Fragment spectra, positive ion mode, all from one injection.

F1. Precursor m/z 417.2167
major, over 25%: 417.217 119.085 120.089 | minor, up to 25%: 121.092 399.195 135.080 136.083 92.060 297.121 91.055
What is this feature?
Tentative composition C26H29N2O3+. This ion alone may not settle the call. (p = 0.52). It comes off at 36 s.
Fragment ions: m/z 417.217 C26H29N2O3+ (precursor) | m/z 135.080 C9H11O+ | m/z 119.085 C9H11+

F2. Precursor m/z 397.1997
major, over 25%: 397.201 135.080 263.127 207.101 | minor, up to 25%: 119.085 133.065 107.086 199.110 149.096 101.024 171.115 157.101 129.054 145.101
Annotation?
Tentative composition C24H29O5+. (p = 0.58). It comes off at 74 s.
Structure candidates for C24H30O6 [M+H-H2O]+, most likely first: 0.10 Dimethyldibenzylidene sorbitol, Cc1ccc(C2OC3COC(c4ccc(C)c(C)c4)OC3C(C(O)CO)O2)cc1C | 0.03 Cc1cc(C)cc(C2OC3COC(c4cc(C)cc(C)c4)OC3C(C(O)CO)O2)c1 | 0.87 not listed
Fragment ions: m/z 397.201 C24H29O5+ (precursor) | m/z 263.127 C15H19O4+ loss of C9H10O | m/z 207.101 C12H15O3+ loss of C12H14O2 | m/z 157.101 C12H13+ | m/z 149.096 C10H13O+ | m/z 145.101 C11H13+ | m/z 135.080 C9H11O+ | m/z 133.065 C9H9O+ | m/z 129.054 C6H9O3+ | m/z 119.085 C9H11+ | m/z 107.086 C8H11+ | m/z 101.024 C4H5O3+

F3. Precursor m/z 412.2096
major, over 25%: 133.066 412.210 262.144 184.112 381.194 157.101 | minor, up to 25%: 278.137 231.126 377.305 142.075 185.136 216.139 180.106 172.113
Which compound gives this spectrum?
Tentative composition C24H30NO5+. (p = 0.64). It comes off at 81 s.
Fragment ions: m/z 412.210 C24H30NO5+ (precursor) | m/z 381.194 C23H27NO4+• | m/z 262.144 C15H20NO3+ loss of C9H10O2 | m/z 231.126 C14H17NO2+• | m/z 216.139 C14H18NO+ loss of C10H12O4 | m/z 184.112 C13H14N+ | m/z 172.113 C12H14N+ | m/z 157.101 C12H13+ | m/z 133.066 C9H9O+

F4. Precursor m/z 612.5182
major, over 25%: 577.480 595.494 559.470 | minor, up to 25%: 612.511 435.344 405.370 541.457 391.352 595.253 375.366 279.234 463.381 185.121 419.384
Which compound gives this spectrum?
C36H70NO6+; most likely C36H66O6 as [M+NH4]+. No structure assigned. (p = 0.85). It comes off at 127 s.
Fragment ions: m/z 595.494 C36H67O6+ loss of NH3 | m/z 577.480 C36H65O5+ loss of H2O + NH3 | m/z 559.470 C36H63O4+ loss of 2 H2O + NH3

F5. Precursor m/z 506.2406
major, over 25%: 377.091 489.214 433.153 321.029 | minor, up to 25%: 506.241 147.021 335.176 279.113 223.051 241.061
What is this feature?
C23H42NO7P2+; most likely C23H38O7P2 as [M+NH4]+. No structure assigned. (p = 0.81). It comes off at 130 s.
Structure candidates for C23H38O7P2 [M+NH4]+, most likely first: 0.18 CC(C)(C)c1cc(C(C)(C)C)c(OP2OCC3(CO2)COP(=O)(O)OC3)c(C(C)(C)C)c1 (in silico) | 0.82 not listed
Fragment ions: m/z 506.241 C23H42NO7P2+ (precursor) | m/z 489.214 C23H39O7P2+ loss of NH3 | m/z 433.153 C19H31O7P2+ loss of C4H11N | m/z 377.091 C15H23O7P2+ loss of C8H19N | m/z 321.029 C11H15O7P2+ loss of C12H27N | m/z 147.021 C5H8O3P+

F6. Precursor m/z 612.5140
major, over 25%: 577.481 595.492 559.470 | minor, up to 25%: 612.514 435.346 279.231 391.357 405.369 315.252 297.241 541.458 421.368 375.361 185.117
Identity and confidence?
C36H70NO6+; most likely C36H66O6 as [M+NH4]+. No structure assigned. (p = 0.86). It comes off at 146 s.
Fragment ions: m/z 612.514 C36H70NO6+ (precursor) | m/z 595.492 C36H67O6+ loss of NH3 | m/z 577.481 C36H65O5+ loss of H2O + NH3 | m/z 559.470 C36H63O4+ loss of 2 H2O + NH3 | m/z 391.357 C26H47O2+ | m/z 315.252 C18H35O4+ | m/z 297.241 C18H33O3+ | m/z 279.231 C18H31O2+

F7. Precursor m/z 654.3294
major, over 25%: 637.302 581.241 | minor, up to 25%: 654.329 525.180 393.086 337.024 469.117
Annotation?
[M+NH4]+ of C33H50O8P2; best candidate, uncertain: CC(C)(C)c1ccc(OP2(=O)OCC3(CO2)COP(=O)(Oc2ccc(C(C)(C)C)cc2C(C)(C)C)OC3)c(C(C)(C)C)c1. (p = 0.63). It comes off at 170 s.
Structure candidates for C33H50O8P2 [M+NH4]+, most likely first: 0.63 CC(C)(C)c1ccc(OP2(=O)OCC3(CO2)COP(=O)(Oc2ccc(C(C)(C)C)cc2C(C)(C)C)OC3)c(C(C)(C)C)c1 | 0.37 not listed
Fragment ions: m/z 654.329 C33H54NO8P2+ (precursor) | m/z 637.302 C33H51O8P2+ loss of NH3 | m/z 581.241 C29H43O8P2+ loss of C4H11N | m/z 525.180 C25H35O8P2+ loss of C8H19N

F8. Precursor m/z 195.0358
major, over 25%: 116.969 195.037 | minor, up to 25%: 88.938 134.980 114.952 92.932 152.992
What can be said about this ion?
Likely inorganic or metal-containing ion. (p = 0.80). It comes off at 180 s.

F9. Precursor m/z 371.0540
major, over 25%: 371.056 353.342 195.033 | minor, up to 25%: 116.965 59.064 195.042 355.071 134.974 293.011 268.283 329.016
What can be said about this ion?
Likely metal adduct ion. This scan alone may not settle the call. (p = 0.63). It comes off at 181 s.

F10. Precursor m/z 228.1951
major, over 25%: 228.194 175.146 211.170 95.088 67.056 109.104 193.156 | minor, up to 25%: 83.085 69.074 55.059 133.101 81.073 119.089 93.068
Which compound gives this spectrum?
Losses from the precursor: NH3 to 211.170. Low-mass fragments fit 83.085 C6H11+. It comes off at 188 s.

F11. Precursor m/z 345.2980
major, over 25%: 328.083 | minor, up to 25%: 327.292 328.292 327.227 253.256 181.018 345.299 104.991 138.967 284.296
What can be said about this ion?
Composition C20H41O4+; not identified further. Much of the strong signal is not assigned to this ion. It comes off at 189 s.

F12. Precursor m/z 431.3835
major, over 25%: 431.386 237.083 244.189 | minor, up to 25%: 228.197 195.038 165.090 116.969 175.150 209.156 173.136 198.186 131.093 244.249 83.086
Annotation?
Tentative composition C29H51O2+. This scan alone may not settle the call. It comes off at 189 s.

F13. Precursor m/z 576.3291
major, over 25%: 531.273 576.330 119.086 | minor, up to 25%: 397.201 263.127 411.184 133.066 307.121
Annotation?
Losses from the precursor: C2H7N to 531.273. Low-mass fragments fit 119.086 C9H11+. Candidate ion formulas, none certain: C35H46NO6+ (96% of fragment height). It comes off at 190 s.

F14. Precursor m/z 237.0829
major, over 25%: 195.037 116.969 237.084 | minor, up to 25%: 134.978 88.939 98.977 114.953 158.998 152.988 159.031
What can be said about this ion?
Probably not a sample metabolite as such: calcium adduct ion, CaC8H21O3S+. (p = 0.93). It comes off at 206 s.

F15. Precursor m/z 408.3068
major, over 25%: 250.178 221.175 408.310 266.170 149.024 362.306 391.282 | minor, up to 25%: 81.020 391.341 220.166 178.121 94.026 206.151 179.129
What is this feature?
Tentative composition C24H42NO4+. This scan alone may not settle the call. (p = 0.57). It comes off at 207 s.
Fragment ions: m/z 408.310 C24H42NO4+ (precursor) | m/z 362.306 C23H40NO2+ loss of CH2O2 | m/z 221.175 C11H25O4+ loss of C13H17N | m/z 179.129 C8H19O4+ | m/z 149.024 C8H5O3+

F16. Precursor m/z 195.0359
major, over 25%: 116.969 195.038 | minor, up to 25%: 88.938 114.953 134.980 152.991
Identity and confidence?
Likely inorganic or metal-containing ion. (p = 0.80). It comes off at 214 s.

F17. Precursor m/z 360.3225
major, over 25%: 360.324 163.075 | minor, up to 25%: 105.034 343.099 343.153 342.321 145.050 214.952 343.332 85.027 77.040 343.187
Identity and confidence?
Tentative composition C24H42NO+. This scan alone may not settle the call. It comes off at 252 s.

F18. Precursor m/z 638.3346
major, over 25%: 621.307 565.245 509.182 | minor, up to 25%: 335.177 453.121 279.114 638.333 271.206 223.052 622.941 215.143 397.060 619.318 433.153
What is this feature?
Tentative composition C33H54NO7P2+. It comes off at 294 s.

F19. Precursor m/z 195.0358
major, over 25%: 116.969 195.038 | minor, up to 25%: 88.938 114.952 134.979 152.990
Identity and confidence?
Likely inorganic or metal-containing ion. (p = 0.80). It comes off at 303 s.

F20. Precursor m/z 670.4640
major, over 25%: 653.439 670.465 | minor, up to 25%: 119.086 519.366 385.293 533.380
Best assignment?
C40H64NO7+; most likely C40H60O7 as [M+NH4]+. No structure assigned. (p = 0.79). It comes off at 329 s.
Structure candidates for C40H60O7 [M+NH4]+, most likely first: 0.30 CCCCCCCCCCCCCCCCCC(=O)OCC(O)C1OC(c2ccc(C)cc2)OC2COC(c3ccc(C)cc3)OC21 | 0.03 CCCCCCCCCCCCCCCCCC(=O)OCC(O)C1OC(c2ccc(C)c(C)c2)OC2COC(c3ccccc3)OC21 (in silico) | 0.03 CCCCCCCCCCCCCCCC(=O)OCC(O)C1OC(c2ccc(CC)cc2)OC2COC(c3ccc(CC)cc3)OC21 (in silico) | 0.64 not listed
Fragment ions: m/z 670.465 C40H64NO7+ (precursor) | m/z 653.439 C40H61O7+ loss of NH3 | m/z 519.366 C31H51O6+ loss of C9H13NO | m/z 119.086 C9H11+

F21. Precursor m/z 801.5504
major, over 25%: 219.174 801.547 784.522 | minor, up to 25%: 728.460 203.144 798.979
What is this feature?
[M+NH4]+ of C48H69N3O6; best candidate, uncertain: Irganox 3114, CC(C)(C)c1cc(Cn2c(=O)n(Cc3cc(C(C)(C)C)c(O)c(C(C)(C)C)c3)c(=O)n(Cc3cc(C(C)(C)C)c(O)c(C(C)(C)C)c3)c2=O)cc(C(C)(C)C)c1O. Class: Benzene and substituted derivatives. (p = 0.66). It comes off at 342 s.
Structure candidates for C48H69N3O6 [M+NH4]+, most likely first: 0.66 Irganox 3114, CC(C)(C)c1cc(Cn2c(=O)n(Cc3cc(C(C)(C)C)c(O)c(C(C)(C)C)c3)c(=O)n(Cc3cc(C(C)(C)C)c(O)c(C(C)(C)C)c3)c2=O)cc(C(C)(C)C)c1O | 0.34 not listed
Fragment ions: m/z 801.547 C48H73N4O6+ (precursor) | m/z 784.522 C48H70N3O6+ loss of NH3 | m/z 728.460 C44H62N3O6+ loss of C4H11N | m/z 219.174 C15H23O+ | m/z 203.144 C14H19O+

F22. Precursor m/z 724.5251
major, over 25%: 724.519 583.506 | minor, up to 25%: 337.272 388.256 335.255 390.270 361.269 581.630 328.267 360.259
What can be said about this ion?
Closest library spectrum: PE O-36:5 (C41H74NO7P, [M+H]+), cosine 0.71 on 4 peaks; too weak to name it. It comes off at 390 s.

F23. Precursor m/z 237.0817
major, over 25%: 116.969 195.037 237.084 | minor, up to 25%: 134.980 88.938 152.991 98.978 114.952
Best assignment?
Probably not a sample metabolite as such: calcium adduct ion, CaC8H21O3S+. (p = 0.93). It comes off at 473 s.

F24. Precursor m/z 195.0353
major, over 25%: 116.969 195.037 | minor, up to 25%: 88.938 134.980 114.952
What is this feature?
Likely inorganic or metal-containing ion. (p = 0.80). It comes off at 504 s.

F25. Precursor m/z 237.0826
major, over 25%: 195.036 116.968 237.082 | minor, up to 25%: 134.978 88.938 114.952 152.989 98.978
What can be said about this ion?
Probably not a sample metabolite as such: calcium adduct ion, CaC8H21O3S+. (p = 0.93). It comes off at 504 s.

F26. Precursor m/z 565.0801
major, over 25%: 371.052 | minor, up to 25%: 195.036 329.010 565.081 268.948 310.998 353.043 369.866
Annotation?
Candidate ion formulas, none certain: C16H27N2O16P2+ (90% of fragment height). It comes off at 524 s.

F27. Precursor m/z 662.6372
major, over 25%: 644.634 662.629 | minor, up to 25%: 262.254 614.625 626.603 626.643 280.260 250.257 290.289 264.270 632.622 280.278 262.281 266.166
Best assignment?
Losses from the precursor: H2O to 644.634. Candidate ion formulas, none certain: C43H84NO3+ (71% of fragment height). It comes off at 535 s.

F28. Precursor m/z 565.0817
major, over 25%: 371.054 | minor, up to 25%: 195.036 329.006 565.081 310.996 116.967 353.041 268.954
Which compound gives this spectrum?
Candidate ion formulas, none certain: C27H22N2O8PS+ (100% of fragment height). It comes off at 540 s.

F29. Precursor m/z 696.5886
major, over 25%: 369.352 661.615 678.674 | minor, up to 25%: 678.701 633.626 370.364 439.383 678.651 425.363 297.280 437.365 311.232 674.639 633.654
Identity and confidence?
C45H78NO4+; most likely C45H74O4 as [M+NH4]+. No structure assigned. (p = 0.77). It comes off at 548 s.
Fragment ions: m/z 439.383 C30H49NO+• | m/z 437.365 C27H49O4+ | m/z 425.363 C26H49O4+ | m/z 369.352 C27H45+ | m/z 297.280 C19H37O2+

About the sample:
Organism or sample type: Homo sapiens
Sample: method: positive mode; treatment: before aromatase inhibitor therapy; clinical group: no significant arthralgia, stayed on therapy; material: serum; time: baseline
Data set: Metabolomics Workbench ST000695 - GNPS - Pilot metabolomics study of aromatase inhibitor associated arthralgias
